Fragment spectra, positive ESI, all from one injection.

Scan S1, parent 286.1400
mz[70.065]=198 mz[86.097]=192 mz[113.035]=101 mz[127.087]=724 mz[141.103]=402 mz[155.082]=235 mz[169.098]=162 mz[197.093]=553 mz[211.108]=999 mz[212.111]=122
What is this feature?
Likely formula C12H19N3O5 ([M+H]+, ion C12H20N3O5+). (p = 0.77). tR 1.1 min.
Assigned peaks: 211.108: C10H15N2O3+ (C2H5NO2 lost); 197.093: C9H13N2O3+ (C3H7NO2 lost); 169.098: C8H13N2O2+; 155.082: C7H11N2O2+; 141.103: C7H13N2O+; 127.087: C6H11N2O+; 113.035: C4H5N2O2+; 86.097: C5H12N+; 70.065: C4H8N+

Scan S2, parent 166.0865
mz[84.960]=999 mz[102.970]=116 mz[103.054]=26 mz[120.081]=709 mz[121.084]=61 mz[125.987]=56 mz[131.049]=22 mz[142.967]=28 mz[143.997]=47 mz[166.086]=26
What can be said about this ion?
Composition C9H12NO2+; not identified further. A better scan would help confirm this. Much of the strong signal is not assigned to this ion. tR 1.1 min.

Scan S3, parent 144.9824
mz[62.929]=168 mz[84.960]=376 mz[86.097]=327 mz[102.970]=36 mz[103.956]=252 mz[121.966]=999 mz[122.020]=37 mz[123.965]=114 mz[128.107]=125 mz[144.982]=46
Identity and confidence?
Likely iron adduct ion: FeC3H7NO2+. A better scan would help confirm this. (p = 0.95). tR 0.9 min.

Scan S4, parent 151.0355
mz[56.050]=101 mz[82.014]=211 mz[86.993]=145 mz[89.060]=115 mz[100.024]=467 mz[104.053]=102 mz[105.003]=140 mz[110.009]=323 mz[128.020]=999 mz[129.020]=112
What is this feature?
Likely magnesium adduct ion: MgC5H7N2O2+. (p = 0.79). tR 0.9 min.

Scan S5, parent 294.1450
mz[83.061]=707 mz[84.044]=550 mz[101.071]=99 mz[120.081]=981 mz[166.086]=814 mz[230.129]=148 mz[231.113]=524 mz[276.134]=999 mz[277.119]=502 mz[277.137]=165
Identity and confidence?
Tentatively Gln-Phe, NC(=O)CCC(N)C(=O)NC(Cc1ccccc1)C(=O)O or a related isomer (C14H19N3O4, [M+H]+). Class: Carboxylic acids and derivatives. (p = 0.68). tR 1.0 min.
Ranked candidates for C14H19N3O4 [M+H]+: Gln-Phe, NC(=O)CCC(N)C(=O)NC(Cc1ccccc1)C(=O)O 0.68; other 0.32
Assigned peaks: 277.119: C14H17N2O4+ (NH3 lost); 276.134: C14H18N3O3+ (H2O lost); 231.113: C13H15N2O2+ (CH5NO2 lost); 230.129: C13H16N3O+ (CH2O2 + H2O lost); 166.086: C9H12NO2+; 120.081: C8H10N+; 101.071: C4H9N2O+; 84.044: C4H6NO+; 83.061: C4H7N2+

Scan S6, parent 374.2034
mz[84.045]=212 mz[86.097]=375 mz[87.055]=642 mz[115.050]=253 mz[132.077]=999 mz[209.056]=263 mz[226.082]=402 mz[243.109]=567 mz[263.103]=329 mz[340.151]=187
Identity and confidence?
Tentatively Asn-Gln-Ile, CCC(C)C(NC(=O)C(CCC(N)=O)NC(=O)C(N)CC(N)=O)C(=O)O or a related isomer (C15H27N5O6, [M+H]+). Class: Polypeptides. (p = 0.51). tR 0.9 min.
Ranked candidates for C15H27N5O6 [M+H]+: Asn-Gln-Ile, CCC(C)C(NC(=O)C(CCC(N)=O)NC(=O)C(N)CC(N)=O)C(=O)O 0.20; Asn-Gln-Leu, CC(C)CC(NC(=O)C(CCC(N)=O)NC(=O)C(N)CC(N)=O)C(=O)O 0.11; other 0.69
Assigned peaks: 263.103: C13H15N2O4+; 243.109: C9H15N4O4+; 226.082: C9H12N3O4+; 132.077: C4H10N3O2+; 115.050: C4H7N2O2+; 87.055: C3H7N2O+; 86.097: C5H12N+; 84.045: C4H6NO+

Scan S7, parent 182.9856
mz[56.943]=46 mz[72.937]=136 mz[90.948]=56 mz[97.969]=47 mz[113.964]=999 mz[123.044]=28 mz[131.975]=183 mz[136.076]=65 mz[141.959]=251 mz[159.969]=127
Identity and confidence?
Likely inorganic or metal-containing ion. (p = 0.80). tR 0.8 min.

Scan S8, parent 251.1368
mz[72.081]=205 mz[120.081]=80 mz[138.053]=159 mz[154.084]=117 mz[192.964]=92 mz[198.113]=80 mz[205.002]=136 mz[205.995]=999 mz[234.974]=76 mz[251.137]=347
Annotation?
Composition C11H20N2NaO3+; not identified further. A better scan would help confirm this. Much of the strong signal is not assigned to this ion. tR 1.0 min.

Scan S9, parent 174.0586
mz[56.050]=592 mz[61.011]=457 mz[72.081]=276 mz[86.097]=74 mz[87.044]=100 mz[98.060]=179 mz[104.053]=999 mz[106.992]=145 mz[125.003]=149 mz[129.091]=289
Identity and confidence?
[M+H-H2O]+ of C7H13NO3S, probably N-acetyl-dl-methionine, CSCCC(NC(C)=O)C(=O)O. Class: Carboxylic acids and derivatives. (p = 0.72). tR 1.2 min.
Ranked candidates for C7H13NO3S [M+H-H2O]+: N-acetyl-dl-methionine, CSCCC(NC(C)=O)C(=O)O 0.72; other 0.28
Assigned peaks: 104.053: C4H10NS+ (C3H2O2 lost); 98.060: C5H8NO+ (C2H4OS lost); 87.044: C4H7O2+ (C3H5NS lost); 86.097: C5H12N+ (C2O2S lost); 72.081: C4H10N+; 61.011: C2H5S+; 56.050: C3H6N+

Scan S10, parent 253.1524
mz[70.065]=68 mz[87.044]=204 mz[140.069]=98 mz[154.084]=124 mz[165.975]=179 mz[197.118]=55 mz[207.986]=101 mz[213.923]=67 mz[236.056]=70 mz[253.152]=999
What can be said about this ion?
Likely formula C11H22N2O3 ([M+Na]+, ion C11H22N2NaO3+). tR 1.2 min.

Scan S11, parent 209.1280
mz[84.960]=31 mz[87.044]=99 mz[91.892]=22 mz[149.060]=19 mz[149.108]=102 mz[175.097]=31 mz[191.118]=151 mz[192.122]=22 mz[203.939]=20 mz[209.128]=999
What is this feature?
Composition C11H17N2O2+; not identified further. A better scan would help confirm this. (p = 0.94). tR 0.8 min.
Assigned peaks: 209.128: C11H17N2O2+ precursor; 191.118: C11H15N2O+ (H2O lost); 149.108: C9H13N2+ (C2H4O2 lost); 149.060: C9H9O2+ (C2H8N2 lost); 87.044: C4H7O2+

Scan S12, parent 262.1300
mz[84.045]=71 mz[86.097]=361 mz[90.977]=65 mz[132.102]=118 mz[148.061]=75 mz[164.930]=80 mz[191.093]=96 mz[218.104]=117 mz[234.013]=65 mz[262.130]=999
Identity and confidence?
Best ion formula, uncertain: C12H16N5O2+. A better scan would help confirm this. (p = 0.72). tR 1.0 min.
Assigned peaks: 262.130: C12H16N5O2+ precursor; 218.104: C10H12N5O+ (C2H4O lost); 191.093: C9H11N4O+ (C3H5NO lost); 86.097: C5H12N+; 84.045: C4H6NO+

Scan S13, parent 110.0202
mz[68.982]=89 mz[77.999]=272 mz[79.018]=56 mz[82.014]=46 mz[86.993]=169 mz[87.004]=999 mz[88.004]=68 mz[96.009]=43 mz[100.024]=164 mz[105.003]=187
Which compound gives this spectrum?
Likely magnesium adduct ion: MgC2H4N3O+. (p = 0.65). tR 1.1 min.

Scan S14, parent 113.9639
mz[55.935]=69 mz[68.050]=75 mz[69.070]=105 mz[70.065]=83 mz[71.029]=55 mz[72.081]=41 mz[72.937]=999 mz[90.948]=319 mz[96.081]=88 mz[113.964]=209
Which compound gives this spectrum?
Likely iron adduct ion: FeC2H4NO+. (p = 0.97). tR 1.2 min.

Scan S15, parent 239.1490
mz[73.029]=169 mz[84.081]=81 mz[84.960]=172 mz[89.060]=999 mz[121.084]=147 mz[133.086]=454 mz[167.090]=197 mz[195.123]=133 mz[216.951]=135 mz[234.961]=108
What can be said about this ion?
Likely formula C10H22O6 ([M+H]+, ion C10H23O6+). (p = 0.83). tR 1.0 min.
Ranked candidates for C10H22O6 [M+H]+: pentaethylene glycol, OCCOCCOCCOCCOCCO 0.44; other 0.56
Assigned peaks: 195.123: C8H19O5+ (C2H4O lost); 133.086: C6H13O3+; 89.060: C4H9O2+; 73.029: C3H5O2+

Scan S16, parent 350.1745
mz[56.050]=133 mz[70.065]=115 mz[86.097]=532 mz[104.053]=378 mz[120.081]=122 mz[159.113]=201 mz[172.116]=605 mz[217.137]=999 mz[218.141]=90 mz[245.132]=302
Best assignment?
Tentatively Met-Leu-Ser, CSCCC(N)C(=O)NC(CC(C)C)C(=O)NC(CO)C(=O)O or a related isomer (C14H27N3O5S, [M+H]+). Class: Polypeptides. (p = 0.51). tR 0.8 min.
Ranked candidates for C14H27N3O5S [M+H]+: Met-Leu-Ser, CSCCC(N)C(=O)NC(CC(C)C)C(=O)NC(CO)C(=O)O 0.08; Met-Ile-Ser, CCC(C)C(NC(=O)C(N)CCSC)C(=O)NC(CO)C(=O)O 0.04; other 0.88
Assigned peaks: 245.132: C11H21N2O2S+; 217.137: C10H21N2OS+; 172.116: C9H18NS+; 159.113: C7H15N2O2+; 120.081: C8H10N+; 104.053: C4H10NS+; 86.097: C5H12N+; 70.065: C4H8N+; 56.050: C3H6N+

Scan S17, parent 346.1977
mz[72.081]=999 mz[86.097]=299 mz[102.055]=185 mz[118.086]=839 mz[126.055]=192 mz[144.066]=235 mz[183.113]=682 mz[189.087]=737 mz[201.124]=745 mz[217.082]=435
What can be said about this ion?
Tentatively Glu-Val-Val, CC(C)C(NC(=O)C(NC(=O)C(N)CCC(=O)O)C(C)C)C(=O)O or a related isomer (C15H27N3O6, [M+H]+). Class: Polypeptides. (p = 0.59). tR 0.9 min.
Ranked candidates for C15H27N3O6 [M+H]+: Glu-Val-Val, CC(C)C(NC(=O)C(NC(=O)C(N)CCC(=O)O)C(C)C)C(=O)O 0.59; other 0.41
Assigned peaks: 217.082: C8H13N2O5+; 201.124: C9H17N2O3+; 189.087: C7H13N2O4+; 183.113: C9H15N2O2+; 144.066: C6H10NO3+; 126.055: C6H8NO2+; 118.086: C5H12NO2+; 102.055: C4H8NO2+; 86.097: C5H12N+; 72.081: C4H10N+

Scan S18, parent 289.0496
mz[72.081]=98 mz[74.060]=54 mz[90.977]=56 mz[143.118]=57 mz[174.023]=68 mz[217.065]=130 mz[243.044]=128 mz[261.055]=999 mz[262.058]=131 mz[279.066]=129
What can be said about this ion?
Best ion formula, uncertain: C18H9O4+. (p = 0.58). tR 1.1 min.
Assigned peaks: 261.055: C17H9O3+ (CO lost); 217.065: C16H9O+ (C2O3 lost)

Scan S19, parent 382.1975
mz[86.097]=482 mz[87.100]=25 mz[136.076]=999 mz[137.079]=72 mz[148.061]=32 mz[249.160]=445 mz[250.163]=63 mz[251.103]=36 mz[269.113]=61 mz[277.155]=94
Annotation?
Likely formula C18H27N3O6 ([M+H]+, ion C18H28N3O6+). Class: Polypeptides. (p = 1.00). tR 0.9 min.
Ranked candidates for C18H27N3O6 [M+H]+: Leu-Tyr-Ser, CC(C)CC(N)C(=O)NC(Cc1ccc(O)cc1)C(=O)NC(CO)C(=O)O 0.30; Ile-Tyr-Ser, CCC(C)C(N)C(=O)NC(Cc1ccc(O)cc1)C(=O)NC(CO)C(=O)O 0.04; other 0.66
Assigned peaks: 277.155: C15H21N2O3+; 269.113: C12H17N2O5+; 249.160: C14H21N2O2+; 136.076: C8H10NO+; 86.097: C5H12N+

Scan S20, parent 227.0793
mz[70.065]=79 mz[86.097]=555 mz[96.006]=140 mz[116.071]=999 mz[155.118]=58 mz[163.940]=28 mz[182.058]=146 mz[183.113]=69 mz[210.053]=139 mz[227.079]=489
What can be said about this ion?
Tentatively Tryptophan, NC(Cc1c[nH]c2ccccc12)C(=O)O (C11H12N2O2, [M+Na]+). (p = 0.57). tR 1.1 min.
Ranked candidates for C11H12N2O2 [M+Na]+: Tryptophan, NC(Cc1c[nH]c2ccccc12)C(=O)O 0.57; other 0.43
Assigned peaks: 227.079: C11H12N2NaO2+ precursor; 210.053: C11H9NNaO2+ (NH3 lost); 182.058: C10H9NNaO+ (CH3NO lost); 116.071: C5H10NO2+; 96.006: C2H3NNaO2+; 70.065: C4H8N+

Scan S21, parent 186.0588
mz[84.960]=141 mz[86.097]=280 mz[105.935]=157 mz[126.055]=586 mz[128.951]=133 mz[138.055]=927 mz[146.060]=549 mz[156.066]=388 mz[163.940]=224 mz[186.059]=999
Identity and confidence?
Mass differences fit CH4S to 138.055. Fragments with one fitting formula: 138.055 C7H8NO2+, 126.055 C6H8NO2+. tR 1.0 min.

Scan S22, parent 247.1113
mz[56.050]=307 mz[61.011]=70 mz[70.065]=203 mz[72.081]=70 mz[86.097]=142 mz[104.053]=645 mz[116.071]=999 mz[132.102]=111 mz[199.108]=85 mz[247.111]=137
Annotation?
[M+H]+ of C10H18N2O3S; probably Methionylproline, CSCCC(N)C(=O)N1CCCC1C(=O)O or a near isomer. (p = 0.75). tR 0.8 min.
Ranked candidates for C10H18N2O3S [M+H]+: Methionylproline, CSCCC(N)C(=O)N1CCCC1C(=O)O 0.75; other 0.25
Assigned peaks: 247.111: C10H19N2O3S+ precursor; 199.108: C9H15N2O3+ (CH4S lost); 132.102: C6H14NO2+; 116.071: C5H10NO2+; 104.053: C4H10NS+; 86.097: C5H12N+; 72.081: C4H10N+; 70.065: C4H8N+; 61.011: C2H5S+; 56.050: C3H6N+

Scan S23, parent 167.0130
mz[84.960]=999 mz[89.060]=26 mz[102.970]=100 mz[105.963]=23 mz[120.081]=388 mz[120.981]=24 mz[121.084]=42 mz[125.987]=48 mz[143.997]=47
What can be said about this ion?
Likely calcium adduct ion: CaC5H7N2O2+. (p = 0.86). tR 1.1 min.

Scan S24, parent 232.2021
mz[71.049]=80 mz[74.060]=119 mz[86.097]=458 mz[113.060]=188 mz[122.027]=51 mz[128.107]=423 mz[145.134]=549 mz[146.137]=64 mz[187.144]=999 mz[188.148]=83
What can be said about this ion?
Likely formula C11H22N2O2 ([M+NH4]+, ion C11H26N3O2+). (p = 0.87). tR 0.8 min.
Assigned peaks: 187.144: C9H19N2O2+ (C2H7N lost); 145.134: C7H17N2O+ (C4H9NO lost); 128.107: C7H14NO+; 113.060: C6H9O2+; 86.097: C5H12N+; 74.060: C3H8NO+; 71.049: C4H7O+

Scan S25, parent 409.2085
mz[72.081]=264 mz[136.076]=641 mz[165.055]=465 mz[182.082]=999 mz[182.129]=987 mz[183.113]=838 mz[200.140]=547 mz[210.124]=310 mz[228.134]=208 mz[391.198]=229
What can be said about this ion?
[M+H]+ of C19H28N4O6; probably Gln-Val-Tyr, CC(C)C(NC(=O)C(N)CCC(N)=O)C(=O)NC(Cc1ccc(O)cc1)C(=O)O or a near isomer. (p = 0.73). tR 1.1 min.
Ranked candidates for C19H28N4O6 [M+H]+: Gln-Val-Tyr, CC(C)C(NC(=O)C(N)CCC(N)=O)C(=O)NC(Cc1ccc(O)cc1)C(=O)O 0.73; other 0.27
Assigned peaks: 391.198: C19H27N4O5+ (H2O lost); 228.134: C10H18N3O3+; 210.124: C10H16N3O2+; 200.140: C9H18N3O2+; 183.113: C9H15N2O2+; 182.129: C9H16N3O+; 182.082: C9H12NO3+; 165.055: C9H9O3+; 136.076: C8H10NO+; 72.081: C4H10N+

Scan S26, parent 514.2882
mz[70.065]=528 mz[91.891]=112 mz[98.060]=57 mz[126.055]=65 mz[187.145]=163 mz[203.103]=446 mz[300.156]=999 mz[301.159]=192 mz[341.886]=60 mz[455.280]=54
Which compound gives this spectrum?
Fragments with one fitting formula: 126.055 C6H8NO2+, 98.060 C5H8NO+, 70.065 C4H8N+. Often a marker: 70.065 (proline immonium); isomers are possible. tR 1.0 min.

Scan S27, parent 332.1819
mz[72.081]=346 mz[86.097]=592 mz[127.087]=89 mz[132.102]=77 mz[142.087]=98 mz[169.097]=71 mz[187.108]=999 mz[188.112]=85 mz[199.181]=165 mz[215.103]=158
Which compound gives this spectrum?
Tentatively Asp-Val-Val, CC(C)C(NC(=O)C(NC(=O)C(N)CC(=O)O)C(C)C)C(=O)O or a related isomer (C14H25N3O6, [M+H]+). (p = 0.63). tR 1.0 min.
Ranked candidates for C14H25N3O6 [M+H]+: Asp-Val-Val, CC(C)C(NC(=O)C(NC(=O)C(N)CC(=O)O)C(C)C)C(=O)O 0.63; other 0.37
Assigned peaks: 215.103: C9H15N2O4+; 199.181: C11H23N2O+; 187.108: C8H15N2O3+; 169.097: C8H13N2O2+; 142.087: C7H12NO2+; 132.102: C6H14NO2+; 127.087: C6H11N2O+; 86.097: C5H12N+; 72.081: C4H10N+

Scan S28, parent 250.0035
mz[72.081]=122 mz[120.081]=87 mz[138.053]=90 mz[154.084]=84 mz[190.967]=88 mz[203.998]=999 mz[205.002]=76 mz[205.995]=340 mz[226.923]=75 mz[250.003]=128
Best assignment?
Tentatively NC(Cc1cc(Cl)c(O)c(Cl)c1)C(=O)O (C9H9Cl2NO3, [M+H]+). Class: Carboxylic acids and derivatives. (p = 0.60). tR 1.0 min.
Ranked candidates for C9H9Cl2NO3 [M+H]+: NC(Cc1cc(Cl)c(O)c(Cl)c1)C(=O)O 0.60; 2-amino-3-(2,6-dichloro-4-hydroxyphenyl)propanoic acid, NC(Cc1c(Cl)cc(O)cc1Cl)C(=O)O 0.05; other 0.35
Assigned peaks: 250.003: C9H10Cl2NO3+ precursor; 203.998: C8H8Cl2NO+ (CH2O2 lost); 190.967: C7H5Cl2O2+ (C2H5NO lost); 120.081: C8H10N+

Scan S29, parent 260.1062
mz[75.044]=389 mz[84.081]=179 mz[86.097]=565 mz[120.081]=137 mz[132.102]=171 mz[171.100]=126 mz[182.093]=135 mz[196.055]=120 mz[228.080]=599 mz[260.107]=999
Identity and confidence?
Ranked ion formulas (unconfirmed): C10H18N3O3S+, score 0.38. Mass differences fit CH4O to 228.080. Fragments with one fitting formula: 132.102 C6H14NO2+, 120.081 C8H10N+, 86.097 C5H12N+, 84.081 C5H10N+, 75.044 C3H7O2+. Often a marker: 120.081 (phenylalanine immonium), 86.097 (leucine or isoleucine immonium), 84.081 (lysine or pipecolate immonium); isomers are possible. tR 0.9 min.

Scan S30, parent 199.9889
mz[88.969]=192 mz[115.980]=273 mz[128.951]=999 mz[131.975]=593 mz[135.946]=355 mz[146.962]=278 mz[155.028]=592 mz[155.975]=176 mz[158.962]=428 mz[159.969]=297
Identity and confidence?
Likely inorganic or metal-containing ion. (p = 0.80). tR 0.9 min.

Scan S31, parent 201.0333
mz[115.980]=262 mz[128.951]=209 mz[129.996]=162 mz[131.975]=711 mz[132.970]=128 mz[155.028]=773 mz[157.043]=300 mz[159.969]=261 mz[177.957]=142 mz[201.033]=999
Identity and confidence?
Likely inorganic or metal-containing ion. A better scan would help confirm this. (p = 0.78). tR 0.9 min.

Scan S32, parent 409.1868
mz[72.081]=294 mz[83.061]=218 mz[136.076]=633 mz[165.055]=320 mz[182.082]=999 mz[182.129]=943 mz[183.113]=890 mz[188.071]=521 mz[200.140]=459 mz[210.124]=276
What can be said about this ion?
Composition C22H25N4O4+; not identified further. Class: Carboxylic acids and derivatives. A better scan would help confirm this. (p = 0.95). tR 1.1 min.
Ranked candidates for C22H24N4O4 [M+H]+: NCC(=O)NC(Cc1ccccc1)C(=O)NC(Cc1c[nH]c2ccccc12)C(=O)O 0.27; NC(Cc1ccccc1)C(=O)NCC(=O)NC(Cc1c[nH]c2ccccc12)C(=O)O 0.07; other 0.66
Assigned peaks: 210.124: C10H16N3O2+; 200.140: C9H18N3O2+; 188.071: C11H10NO2+; 183.113: C9H15N2O2+; 182.129: C9H16N3O+; 182.082: C9H12NO3+; 165.055: C9H9O3+; 136.076: C8H10NO+; 83.061: C4H7N2+; 72.081: C4H10N+

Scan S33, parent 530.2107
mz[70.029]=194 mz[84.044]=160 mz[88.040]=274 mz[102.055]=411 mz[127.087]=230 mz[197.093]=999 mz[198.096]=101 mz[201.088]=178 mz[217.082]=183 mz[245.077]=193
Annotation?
Fragments with one fitting formula: 127.087 C6H11N2O+, 102.055 C4H8NO2+, 88.040 C3H6NO2+, 84.044 C4H6NO+, 70.029 C3H4NO+. Often a marker: 84.044 (glutamate or glutamine fragment); isomers are possible. tR 1.0 min.

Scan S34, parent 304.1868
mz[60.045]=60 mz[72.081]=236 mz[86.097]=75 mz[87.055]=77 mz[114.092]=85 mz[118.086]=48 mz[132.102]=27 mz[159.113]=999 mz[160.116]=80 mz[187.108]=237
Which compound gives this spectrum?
Tentatively Ser-Val-Val, CC(C)C(NC(=O)C(NC(=O)C(N)CO)C(C)C)C(=O)O or a related isomer (C13H25N3O5, [M+H]+). Class: Polypeptides. (p = 0.66). tR 0.8 min.
Ranked candidates for C13H25N3O5 [M+H]+: Ser-Val-Val, CC(C)C(NC(=O)C(NC(=O)C(N)CO)C(C)C)C(=O)O 0.66; other 0.34
Assigned peaks: 187.108: C8H15N2O3+; 159.113: C7H15N2O2+; 118.086: C5H12NO2+; 114.092: C6H12NO+; 87.055: C3H7N2O+; 86.097: C5H12N+; 72.081: C4H10N+; 60.045: C2H6NO+

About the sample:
Organism: Homo sapiens
Instrument: Q Exactive
Study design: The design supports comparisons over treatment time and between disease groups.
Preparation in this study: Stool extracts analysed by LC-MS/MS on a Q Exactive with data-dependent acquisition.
Clinical group: Crohn's disease
Time: week 2
Material: feces
Data set: Untargeted Metabolomics Samples UCSD
Tags: untargeted metabolomics, LCMS
